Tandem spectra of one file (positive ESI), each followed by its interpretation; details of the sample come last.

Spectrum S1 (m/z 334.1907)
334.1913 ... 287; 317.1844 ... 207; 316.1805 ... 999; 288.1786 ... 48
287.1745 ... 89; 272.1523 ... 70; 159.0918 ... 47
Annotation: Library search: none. No confident formula. Neutral losses: H2O to 316.1805. tR 2.9 min.

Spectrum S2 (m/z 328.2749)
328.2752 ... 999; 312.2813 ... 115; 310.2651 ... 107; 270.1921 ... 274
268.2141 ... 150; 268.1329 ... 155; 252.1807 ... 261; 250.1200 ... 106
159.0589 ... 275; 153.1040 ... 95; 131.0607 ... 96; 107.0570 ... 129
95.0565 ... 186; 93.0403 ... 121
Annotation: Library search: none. No confident formula. Low-mass fragments fit 131.0607 C8H7N2+. tR 3.2 min.

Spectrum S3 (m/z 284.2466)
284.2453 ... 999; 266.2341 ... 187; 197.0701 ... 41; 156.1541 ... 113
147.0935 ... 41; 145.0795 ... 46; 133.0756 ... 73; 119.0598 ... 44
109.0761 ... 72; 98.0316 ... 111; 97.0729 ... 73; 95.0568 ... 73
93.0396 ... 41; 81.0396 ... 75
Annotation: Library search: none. No confident formula. tR 4.1 min.

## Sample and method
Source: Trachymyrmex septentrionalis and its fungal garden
Acquired on: impact HD
Extract: dichloromethane:methanol 2:1
Latitude and longitude as deposited: 39.73 N, 74.69 W
Material: fungus garden
Project: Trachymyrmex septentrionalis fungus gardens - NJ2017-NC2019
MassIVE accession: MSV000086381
